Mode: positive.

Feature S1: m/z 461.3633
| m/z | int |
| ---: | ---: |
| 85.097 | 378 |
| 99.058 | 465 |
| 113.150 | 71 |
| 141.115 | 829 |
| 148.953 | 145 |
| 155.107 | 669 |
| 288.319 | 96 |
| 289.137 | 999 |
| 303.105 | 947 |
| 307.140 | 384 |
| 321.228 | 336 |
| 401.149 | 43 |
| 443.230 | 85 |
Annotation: Composition C29H49O4+; not identified further. A better scan would help confirm this. Some main peaks are unassigned, so the spectrum may be mixed. Eluted at 17.6 min.

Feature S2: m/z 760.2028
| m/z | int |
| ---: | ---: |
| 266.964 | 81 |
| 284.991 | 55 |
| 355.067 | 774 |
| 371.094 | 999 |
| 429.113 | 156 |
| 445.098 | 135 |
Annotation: Reads as siloxane background ion. A better scan would help confirm this. Estimated probability 0.93. Eluted at 17.9 min.

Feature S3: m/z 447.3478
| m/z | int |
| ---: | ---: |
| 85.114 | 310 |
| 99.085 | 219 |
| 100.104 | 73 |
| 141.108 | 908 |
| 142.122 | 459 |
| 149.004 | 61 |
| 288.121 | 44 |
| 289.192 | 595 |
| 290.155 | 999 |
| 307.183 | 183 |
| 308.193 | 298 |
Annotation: Ion formula probably C28H47O4+. A better scan would help confirm this. Some main peaks are unassigned, so the spectrum may be mixed. Eluted at 18.3 min.

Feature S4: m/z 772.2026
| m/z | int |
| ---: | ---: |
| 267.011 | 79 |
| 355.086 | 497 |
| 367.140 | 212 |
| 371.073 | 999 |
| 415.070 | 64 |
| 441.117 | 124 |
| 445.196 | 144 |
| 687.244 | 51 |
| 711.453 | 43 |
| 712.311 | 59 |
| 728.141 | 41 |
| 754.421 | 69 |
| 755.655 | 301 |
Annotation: Reads as siloxane background ion. A better scan would help confirm this. Estimated probability 0.93. Eluted at 18.1 min.

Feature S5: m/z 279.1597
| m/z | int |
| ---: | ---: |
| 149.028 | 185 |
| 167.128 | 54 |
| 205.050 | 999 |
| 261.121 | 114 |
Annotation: Composition C16H23O4+; not identified further. A better scan would help confirm this. Some main peaks are unassigned, so the spectrum may be mixed. Eluted at 18.0 min.

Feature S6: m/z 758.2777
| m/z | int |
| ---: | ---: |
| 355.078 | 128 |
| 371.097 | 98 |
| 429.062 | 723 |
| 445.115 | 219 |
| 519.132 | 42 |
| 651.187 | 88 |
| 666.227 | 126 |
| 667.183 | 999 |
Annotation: Reads as siloxane background ion. A better scan would help confirm this. Estimated probability 0.93. Eluted at 18.4 min.

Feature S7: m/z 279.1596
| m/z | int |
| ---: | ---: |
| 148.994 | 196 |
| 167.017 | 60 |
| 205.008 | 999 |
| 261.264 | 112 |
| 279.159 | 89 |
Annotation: Composition C16H23O4+; not identified further. A better scan would help confirm this. Some main peaks are unassigned, so the spectrum may be mixed. Eluted at 18.3 min.

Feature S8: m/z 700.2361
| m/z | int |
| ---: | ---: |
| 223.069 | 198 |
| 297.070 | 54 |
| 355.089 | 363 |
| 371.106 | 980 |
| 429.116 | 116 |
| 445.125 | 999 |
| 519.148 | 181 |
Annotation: Reads as siloxane background ion. A better scan would help confirm this. Estimated probability 0.93. Eluted at 18.0 min.

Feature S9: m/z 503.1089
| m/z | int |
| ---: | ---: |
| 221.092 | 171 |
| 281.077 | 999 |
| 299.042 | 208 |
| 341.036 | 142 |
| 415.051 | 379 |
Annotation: Reads as siloxane background ion. A better scan would help confirm this. Estimated probability 0.93. Eluted at 18.5 min.

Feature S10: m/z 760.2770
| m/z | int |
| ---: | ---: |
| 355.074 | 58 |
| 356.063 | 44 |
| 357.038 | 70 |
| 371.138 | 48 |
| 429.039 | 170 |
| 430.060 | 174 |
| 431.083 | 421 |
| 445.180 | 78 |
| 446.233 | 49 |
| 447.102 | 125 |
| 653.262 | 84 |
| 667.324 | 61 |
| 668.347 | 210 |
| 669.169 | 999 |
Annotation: Reads as siloxane background ion. A better scan would help confirm this. Estimated probability 0.93. Eluted at 18.3 min.

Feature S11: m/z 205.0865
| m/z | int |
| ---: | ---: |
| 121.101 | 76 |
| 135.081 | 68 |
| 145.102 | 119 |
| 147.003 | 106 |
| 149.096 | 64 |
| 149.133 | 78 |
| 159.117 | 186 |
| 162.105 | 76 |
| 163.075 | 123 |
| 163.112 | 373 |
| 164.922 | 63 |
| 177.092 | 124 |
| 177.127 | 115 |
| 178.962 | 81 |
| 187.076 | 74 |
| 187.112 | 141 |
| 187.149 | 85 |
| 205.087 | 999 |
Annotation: Ion formula probably C12H13O3+. A better scan would help confirm this. Eluted at 17.8 min.

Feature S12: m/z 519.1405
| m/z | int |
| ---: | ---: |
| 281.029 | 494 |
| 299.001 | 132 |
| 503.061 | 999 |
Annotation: Reads as siloxane background ion. A better scan would help confirm this. Estimated probability 0.93. Eluted at 18.5 min.

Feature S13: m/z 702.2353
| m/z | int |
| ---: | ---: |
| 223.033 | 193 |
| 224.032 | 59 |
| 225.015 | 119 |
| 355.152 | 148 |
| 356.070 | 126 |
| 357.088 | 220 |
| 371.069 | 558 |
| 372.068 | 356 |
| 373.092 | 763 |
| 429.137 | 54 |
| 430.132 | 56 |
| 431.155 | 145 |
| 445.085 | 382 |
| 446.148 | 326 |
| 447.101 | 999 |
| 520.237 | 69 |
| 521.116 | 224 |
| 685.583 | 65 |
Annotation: Reads as siloxane background ion. A better scan would help confirm this. Estimated probability 0.93. Eluted at 18.0 min.

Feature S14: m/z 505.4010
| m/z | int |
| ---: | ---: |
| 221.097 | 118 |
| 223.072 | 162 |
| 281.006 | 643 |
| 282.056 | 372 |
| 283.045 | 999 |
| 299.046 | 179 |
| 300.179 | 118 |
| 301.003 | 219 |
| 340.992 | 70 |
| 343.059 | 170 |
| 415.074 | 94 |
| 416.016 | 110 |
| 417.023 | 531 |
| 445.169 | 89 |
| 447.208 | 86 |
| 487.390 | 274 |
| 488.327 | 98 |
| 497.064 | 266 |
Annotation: Ion formula probably C30H53N2O4+. A better scan would help confirm this. Some main peaks are unassigned, so the spectrum may be mixed. Eluted at 18.4 min.

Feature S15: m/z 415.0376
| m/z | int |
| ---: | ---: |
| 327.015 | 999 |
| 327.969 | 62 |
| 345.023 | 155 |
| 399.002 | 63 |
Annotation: Reads as inorganic or metal-containing ion. A better scan would help confirm this. Estimated probability 0.78. Eluted at 18.5 min.

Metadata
Instrument: LTQ Velos ETD
Method: lipidomics LC-MS/MS positive mode
Run type: blank
Title: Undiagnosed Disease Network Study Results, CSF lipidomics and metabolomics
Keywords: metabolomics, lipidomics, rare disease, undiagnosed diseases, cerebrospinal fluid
